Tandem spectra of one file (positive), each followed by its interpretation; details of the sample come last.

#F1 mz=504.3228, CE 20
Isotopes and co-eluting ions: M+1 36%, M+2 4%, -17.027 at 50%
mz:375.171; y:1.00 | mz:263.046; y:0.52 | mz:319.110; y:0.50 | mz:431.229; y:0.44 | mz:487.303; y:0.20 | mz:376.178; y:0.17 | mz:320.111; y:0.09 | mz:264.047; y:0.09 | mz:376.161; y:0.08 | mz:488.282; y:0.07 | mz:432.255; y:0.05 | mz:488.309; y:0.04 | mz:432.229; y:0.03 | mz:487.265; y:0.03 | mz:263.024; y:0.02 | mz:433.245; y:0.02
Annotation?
[M+NH4]+ of C29H43O4P; best candidate, uncertain: CC(C)(C)c1cc2c(c(C(C)(C)C)c1)OP(=O)(O)Oc1c(cc(C(C)(C)C)cc1C(C)(C)C)C2. (p = 0.61). Eluted at 1.8 min.
Peaks: 487.303 C29H44O4P+ loss of NH3; 375.171 C21H28O4P+ loss of C8H19N; 319.110 C17H20O4P+ loss of C12H27N
Candidates for C29H43O4P [M+NH4]+, with the chance of each: CC(C)(C)c1cc2c(c(C(C)(C)C)c1)OP(=O)(O)Oc1c(cc(C(C)(C)C)cc1C(C)(C)C)C2 0.61; other 0.39

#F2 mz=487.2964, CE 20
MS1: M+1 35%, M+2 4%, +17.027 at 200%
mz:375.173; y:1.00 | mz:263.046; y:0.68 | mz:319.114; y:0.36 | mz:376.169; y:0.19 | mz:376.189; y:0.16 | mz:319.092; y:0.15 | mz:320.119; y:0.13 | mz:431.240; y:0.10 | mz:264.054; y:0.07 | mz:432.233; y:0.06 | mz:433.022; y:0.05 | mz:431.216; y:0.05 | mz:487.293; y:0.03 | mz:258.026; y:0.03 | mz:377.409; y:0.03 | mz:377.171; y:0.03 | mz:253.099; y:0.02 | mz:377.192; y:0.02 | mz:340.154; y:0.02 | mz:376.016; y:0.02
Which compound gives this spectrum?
[M+H]+ of C29H43O4P; best candidate, uncertain: CC(C)(C)c1cc2c(c(C(C)(C)C)c1)OP(=O)(O)Oc1c(cc(C(C)(C)C)cc1C(C)(C)C)C2. (p = 0.56). Eluted at 1.8 min.
Peaks: 487.293 precursor; 375.173 C21H28O4P+ loss of C8H16
Candidates for C29H43O4P [M+H]+, with the chance of each: CC(C)(C)c1cc2c(c(C(C)(C)C)c1)OP(=O)(O)Oc1c(cc(C(C)(C)C)cc1C(C)(C)C)C2 0.56; other 0.44

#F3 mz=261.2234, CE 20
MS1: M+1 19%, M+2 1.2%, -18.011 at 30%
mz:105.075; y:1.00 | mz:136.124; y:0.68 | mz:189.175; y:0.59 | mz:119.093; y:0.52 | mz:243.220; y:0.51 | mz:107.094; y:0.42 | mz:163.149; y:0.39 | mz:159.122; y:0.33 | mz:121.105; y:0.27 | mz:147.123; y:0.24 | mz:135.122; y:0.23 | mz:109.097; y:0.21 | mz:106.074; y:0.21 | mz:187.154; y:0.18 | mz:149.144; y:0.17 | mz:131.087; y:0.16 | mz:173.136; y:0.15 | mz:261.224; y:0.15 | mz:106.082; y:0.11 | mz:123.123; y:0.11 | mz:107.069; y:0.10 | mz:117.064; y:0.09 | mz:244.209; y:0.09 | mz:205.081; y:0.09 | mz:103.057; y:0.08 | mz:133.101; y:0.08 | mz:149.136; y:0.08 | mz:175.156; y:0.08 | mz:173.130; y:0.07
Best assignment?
Best ion formula, uncertain: C18H29O+. May be an in-source fragment. Much of the strong signal is not assigned to this ion. Eluted at 2.0 min.

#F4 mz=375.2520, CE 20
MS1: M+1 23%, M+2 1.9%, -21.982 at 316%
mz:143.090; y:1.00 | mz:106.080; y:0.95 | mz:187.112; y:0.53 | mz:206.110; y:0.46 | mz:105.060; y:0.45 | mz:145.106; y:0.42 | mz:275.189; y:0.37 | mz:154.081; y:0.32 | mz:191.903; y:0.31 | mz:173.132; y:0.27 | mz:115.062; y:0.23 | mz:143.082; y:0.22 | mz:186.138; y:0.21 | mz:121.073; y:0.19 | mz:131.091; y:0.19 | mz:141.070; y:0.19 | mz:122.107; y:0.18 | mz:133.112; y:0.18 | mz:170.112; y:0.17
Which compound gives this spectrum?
Best ion formula, uncertain: C21H36NaO4+. Another ion of the same compound would help confirm this. Much of the strong signal is not assigned to this ion. Eluted at 2.0 min.

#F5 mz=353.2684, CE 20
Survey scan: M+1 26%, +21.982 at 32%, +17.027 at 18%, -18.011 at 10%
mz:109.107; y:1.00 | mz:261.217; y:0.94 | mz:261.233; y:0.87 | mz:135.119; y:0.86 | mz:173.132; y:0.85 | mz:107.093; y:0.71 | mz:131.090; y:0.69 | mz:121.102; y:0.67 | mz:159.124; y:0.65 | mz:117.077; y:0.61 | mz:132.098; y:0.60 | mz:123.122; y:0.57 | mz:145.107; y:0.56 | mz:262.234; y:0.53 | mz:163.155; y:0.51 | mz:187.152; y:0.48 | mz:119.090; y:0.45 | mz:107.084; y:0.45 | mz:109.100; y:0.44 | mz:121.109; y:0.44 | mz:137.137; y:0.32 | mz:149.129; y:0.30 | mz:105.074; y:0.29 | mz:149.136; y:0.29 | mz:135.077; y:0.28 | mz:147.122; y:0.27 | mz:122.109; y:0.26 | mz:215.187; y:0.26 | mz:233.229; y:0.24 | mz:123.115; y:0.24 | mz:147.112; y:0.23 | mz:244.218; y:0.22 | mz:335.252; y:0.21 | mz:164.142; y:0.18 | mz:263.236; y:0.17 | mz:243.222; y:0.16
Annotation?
Best ion formula, uncertain: C21H37O4+. This scan alone may not settle the call. Much of the strong signal is not assigned to this ion. Eluted at 2.0 min.

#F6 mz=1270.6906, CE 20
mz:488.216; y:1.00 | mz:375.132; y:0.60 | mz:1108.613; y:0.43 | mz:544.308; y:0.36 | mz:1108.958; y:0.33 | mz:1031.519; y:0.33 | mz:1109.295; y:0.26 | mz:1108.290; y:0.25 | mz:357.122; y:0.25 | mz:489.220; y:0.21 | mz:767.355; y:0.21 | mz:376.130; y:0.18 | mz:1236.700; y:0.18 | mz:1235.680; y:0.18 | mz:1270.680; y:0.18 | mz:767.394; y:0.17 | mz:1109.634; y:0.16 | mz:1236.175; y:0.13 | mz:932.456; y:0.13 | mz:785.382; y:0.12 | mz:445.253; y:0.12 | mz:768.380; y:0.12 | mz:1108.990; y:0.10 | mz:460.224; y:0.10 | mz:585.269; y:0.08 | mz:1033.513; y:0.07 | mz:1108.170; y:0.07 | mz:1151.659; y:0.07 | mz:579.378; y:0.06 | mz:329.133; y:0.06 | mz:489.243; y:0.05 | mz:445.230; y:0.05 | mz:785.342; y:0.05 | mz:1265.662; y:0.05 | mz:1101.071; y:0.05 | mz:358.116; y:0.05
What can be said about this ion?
Likely multiply charged ion. Another ion of the same compound would help confirm this. (p = 0.90) The spectrum may be mixed. Eluted at 2.0 min.

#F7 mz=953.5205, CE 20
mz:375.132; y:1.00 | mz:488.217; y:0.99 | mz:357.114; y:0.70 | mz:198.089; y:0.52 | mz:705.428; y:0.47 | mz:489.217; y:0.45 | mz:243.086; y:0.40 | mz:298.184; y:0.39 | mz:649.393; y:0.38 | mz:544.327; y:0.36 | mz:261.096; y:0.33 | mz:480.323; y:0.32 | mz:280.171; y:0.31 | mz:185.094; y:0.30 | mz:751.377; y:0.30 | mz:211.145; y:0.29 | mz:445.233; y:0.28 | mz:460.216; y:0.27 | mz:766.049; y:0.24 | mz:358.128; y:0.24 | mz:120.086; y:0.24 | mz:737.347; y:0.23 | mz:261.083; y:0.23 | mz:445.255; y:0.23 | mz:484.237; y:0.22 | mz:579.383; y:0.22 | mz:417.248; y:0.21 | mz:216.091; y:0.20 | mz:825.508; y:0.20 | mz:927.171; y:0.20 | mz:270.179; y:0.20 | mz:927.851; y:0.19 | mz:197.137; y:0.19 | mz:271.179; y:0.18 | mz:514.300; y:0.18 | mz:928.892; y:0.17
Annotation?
Likely multiply charged ion. Another ion of the same compound would help confirm this. (p = 0.90) The spectrum may be mixed. Eluted at 2.0 min.

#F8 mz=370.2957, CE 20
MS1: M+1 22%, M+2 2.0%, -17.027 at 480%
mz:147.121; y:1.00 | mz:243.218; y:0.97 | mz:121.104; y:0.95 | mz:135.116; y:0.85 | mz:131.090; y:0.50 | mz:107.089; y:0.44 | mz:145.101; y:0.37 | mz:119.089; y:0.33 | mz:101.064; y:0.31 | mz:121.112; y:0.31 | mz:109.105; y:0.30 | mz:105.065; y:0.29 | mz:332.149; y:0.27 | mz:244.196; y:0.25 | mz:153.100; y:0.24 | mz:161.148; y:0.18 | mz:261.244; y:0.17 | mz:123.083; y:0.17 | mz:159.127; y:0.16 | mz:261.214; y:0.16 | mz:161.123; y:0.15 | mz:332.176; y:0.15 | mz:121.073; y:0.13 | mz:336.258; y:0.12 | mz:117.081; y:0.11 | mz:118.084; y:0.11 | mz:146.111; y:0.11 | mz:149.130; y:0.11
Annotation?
Best ion formula, uncertain: C21H40NO4+. Much of the strong signal is not assigned to this ion. Eluted at 2.0 min.

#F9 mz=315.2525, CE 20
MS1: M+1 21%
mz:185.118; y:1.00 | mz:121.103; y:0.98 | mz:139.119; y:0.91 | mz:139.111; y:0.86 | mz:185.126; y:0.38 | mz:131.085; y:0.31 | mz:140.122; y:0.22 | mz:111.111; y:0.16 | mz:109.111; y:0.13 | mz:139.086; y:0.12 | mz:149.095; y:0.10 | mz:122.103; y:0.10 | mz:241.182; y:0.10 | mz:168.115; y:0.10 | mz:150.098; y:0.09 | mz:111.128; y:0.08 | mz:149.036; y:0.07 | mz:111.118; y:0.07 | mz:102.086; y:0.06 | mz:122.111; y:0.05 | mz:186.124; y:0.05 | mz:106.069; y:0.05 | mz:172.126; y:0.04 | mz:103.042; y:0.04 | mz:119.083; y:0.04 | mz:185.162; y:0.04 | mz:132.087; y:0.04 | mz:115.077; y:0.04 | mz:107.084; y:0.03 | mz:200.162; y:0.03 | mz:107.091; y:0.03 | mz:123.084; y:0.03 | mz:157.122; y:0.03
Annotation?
Tentatively Dibutyl sebacate, CCCCOC(=O)CCCCCCCCC(=O)OCCCC or a related isomer (C18H34O4, [M+H]+). Class: Fatty Acyls. (p = 0.53). Eluted at 2.3 min.
Peaks: 241.182 C14H25O3+ loss of C4H10O; 185.118 C10H17O3+ loss of C8H18O; 149.095 C10H13O+ loss of C8H22O3; 139.111 C9H15O+ loss of C9H20O3; 131.085 C10H11+ loss of C8H24O4; 111.118 C8H15+
Candidates for C18H34O4 [M+H]+, with the chance of each: Dibutyl sebacate, CCCCOC(=O)CCCCCCCCC(=O)OCCCC 0.34; bis(2-methylpropyl) decanedioate, CC(C)COC(=O)CCCCCCCCC(=O)OCC(C)C 0.10; 10-octoxy-10-oxodecanoic acid, CCCCCCCCOC(=O)CCCCCCCCC(=O)O 0.03; other 0.53

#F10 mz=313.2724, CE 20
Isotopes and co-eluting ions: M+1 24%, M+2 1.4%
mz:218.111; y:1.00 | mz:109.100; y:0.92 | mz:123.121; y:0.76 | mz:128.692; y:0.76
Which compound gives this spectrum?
Best ion formula, uncertain: C19H37O3+. Another ion of the same compound would help confirm this. Much of the strong signal is not assigned to this ion. Eluted at 2.5 min.

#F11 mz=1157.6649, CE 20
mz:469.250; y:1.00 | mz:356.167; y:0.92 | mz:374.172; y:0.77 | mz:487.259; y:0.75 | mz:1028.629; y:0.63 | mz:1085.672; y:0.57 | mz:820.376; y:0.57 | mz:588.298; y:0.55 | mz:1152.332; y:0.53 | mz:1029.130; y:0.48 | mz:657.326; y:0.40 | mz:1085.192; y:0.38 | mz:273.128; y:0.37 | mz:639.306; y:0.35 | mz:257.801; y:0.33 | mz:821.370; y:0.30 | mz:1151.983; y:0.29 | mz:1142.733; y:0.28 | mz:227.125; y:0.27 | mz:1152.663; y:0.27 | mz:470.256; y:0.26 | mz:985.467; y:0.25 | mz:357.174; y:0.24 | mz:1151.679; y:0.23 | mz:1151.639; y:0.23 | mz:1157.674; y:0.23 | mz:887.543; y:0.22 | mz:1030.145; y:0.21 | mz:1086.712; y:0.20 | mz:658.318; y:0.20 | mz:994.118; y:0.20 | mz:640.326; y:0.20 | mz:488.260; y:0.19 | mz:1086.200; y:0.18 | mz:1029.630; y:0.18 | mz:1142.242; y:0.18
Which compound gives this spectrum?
Likely multiply charged ion. Another ion of the same compound would help confirm this. (p = 0.90) The spectrum may be mixed. Eluted at 2.5 min.

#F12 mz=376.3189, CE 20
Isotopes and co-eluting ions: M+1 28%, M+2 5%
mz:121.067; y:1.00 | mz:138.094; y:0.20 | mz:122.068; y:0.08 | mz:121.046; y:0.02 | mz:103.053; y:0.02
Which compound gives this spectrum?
Best ion formula, uncertain: C24H42NO2+. This scan alone may not settle the call. Much of the strong signal is not assigned to this ion. Eluted at 2.5 min.

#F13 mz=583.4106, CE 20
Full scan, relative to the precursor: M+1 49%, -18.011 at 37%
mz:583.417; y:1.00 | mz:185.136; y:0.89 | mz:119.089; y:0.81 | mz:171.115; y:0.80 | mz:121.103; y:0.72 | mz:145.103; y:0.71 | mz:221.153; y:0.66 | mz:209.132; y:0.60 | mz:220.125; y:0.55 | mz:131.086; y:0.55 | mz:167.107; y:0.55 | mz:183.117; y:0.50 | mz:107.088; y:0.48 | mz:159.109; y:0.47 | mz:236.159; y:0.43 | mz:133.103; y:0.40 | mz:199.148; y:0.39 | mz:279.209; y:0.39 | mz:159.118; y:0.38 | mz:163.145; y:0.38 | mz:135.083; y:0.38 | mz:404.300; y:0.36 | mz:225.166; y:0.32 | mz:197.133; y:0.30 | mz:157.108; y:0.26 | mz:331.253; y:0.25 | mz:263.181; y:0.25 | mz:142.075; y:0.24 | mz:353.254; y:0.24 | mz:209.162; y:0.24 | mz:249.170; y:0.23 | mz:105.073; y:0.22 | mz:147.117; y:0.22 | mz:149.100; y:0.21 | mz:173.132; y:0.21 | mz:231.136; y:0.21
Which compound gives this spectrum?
The ion is C40H55O3+. Another ion of the same compound would help confirm this. Eluted at 2.5 min.

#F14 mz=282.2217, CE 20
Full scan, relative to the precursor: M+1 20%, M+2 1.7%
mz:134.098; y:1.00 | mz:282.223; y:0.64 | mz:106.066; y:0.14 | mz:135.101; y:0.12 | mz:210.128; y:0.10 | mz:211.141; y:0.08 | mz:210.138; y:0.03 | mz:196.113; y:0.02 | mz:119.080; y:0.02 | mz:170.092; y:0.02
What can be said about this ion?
[M+H]+ of C20H27N; best candidate, uncertain: N-phenyl-4-(2,4,4-trimethylpentan-2-yl)aniline, CC(C)(C)CC(C)(C)c1ccc(Nc2ccccc2)cc1. Class: Benzene and substituted derivatives. (p = 0.57). Eluted at 2.6 min.
Peaks: 282.223 precursor; 210.128 C15H16N+ loss of C5H12; 134.098 C9H12N+ loss of C11H16; 106.066 C7H8N+ loss of C13H20
Candidates for C20H27N [M+H]+, with the chance of each: N-phenyl-4-(2,4,4-trimethylpentan-2-yl)aniline, CC(C)(C)CC(C)(C)c1ccc(Nc2ccccc2)cc1 0.57; DBDPA, CC(C)(C)c1ccc(Nc2ccc(C(C)(C)C)cc2)cc1 0.10; 4-(2-methylheptan-2-yl)-N-phenylaniline, CCCCCC(C)(C)c1ccc(Nc2ccccc2)cc1 0.06; other 0.27

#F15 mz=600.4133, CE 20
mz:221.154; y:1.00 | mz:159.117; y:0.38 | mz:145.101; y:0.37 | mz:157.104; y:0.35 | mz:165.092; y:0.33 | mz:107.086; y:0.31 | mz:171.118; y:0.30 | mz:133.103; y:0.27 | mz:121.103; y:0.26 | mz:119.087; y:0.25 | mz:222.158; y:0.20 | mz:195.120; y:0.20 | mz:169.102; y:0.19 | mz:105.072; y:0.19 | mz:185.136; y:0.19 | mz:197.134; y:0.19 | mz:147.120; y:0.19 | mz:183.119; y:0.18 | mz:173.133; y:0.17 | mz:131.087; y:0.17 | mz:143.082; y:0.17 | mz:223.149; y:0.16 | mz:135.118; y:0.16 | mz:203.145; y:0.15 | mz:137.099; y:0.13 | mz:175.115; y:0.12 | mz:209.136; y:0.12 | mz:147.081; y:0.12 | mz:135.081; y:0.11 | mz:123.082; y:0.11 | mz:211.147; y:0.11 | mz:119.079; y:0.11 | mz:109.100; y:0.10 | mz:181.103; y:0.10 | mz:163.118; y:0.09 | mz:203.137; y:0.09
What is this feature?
By mass alone: 135.118 C10H15+, 123.082 C8H11O+, 107.086 C8H11+. Eluted at 2.7 min.

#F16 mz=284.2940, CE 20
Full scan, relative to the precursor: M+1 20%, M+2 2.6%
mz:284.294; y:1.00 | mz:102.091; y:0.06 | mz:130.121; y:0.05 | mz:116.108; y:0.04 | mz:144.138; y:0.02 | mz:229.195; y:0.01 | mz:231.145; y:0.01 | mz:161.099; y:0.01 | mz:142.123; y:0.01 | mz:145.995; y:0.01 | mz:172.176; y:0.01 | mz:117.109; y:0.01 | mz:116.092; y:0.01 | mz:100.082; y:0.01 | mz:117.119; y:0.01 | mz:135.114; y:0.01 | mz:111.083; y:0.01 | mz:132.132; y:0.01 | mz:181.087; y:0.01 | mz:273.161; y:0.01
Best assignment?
C18H38NO+; most likely C18H37NO as [M+H]+. No structure assigned. (p = 0.79). Eluted at 2.8 min.
Peaks: 284.294 precursor; 144.138 C8H18NO+ loss of C10H20; 142.123 C8H16NO+ loss of C10H22; 116.108 C6H14NO+ loss of C12H24; 102.091 C5H12NO+ loss of C13H26
Candidates for C18H37NO [M+H]+, with the chance of each: N,N-dimethylhexadecanamide, CCCCCCCCCCCCCCCC(=O)N(C)C 0.40; other 0.60

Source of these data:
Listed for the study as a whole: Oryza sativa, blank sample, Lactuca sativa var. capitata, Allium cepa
Mass spectrometer: Waters Xevo G2 Q-Tof
Sample: growth med: soil (promix and vermiculite); cultivar: Ebisu; tissue: leaf, stem
Project: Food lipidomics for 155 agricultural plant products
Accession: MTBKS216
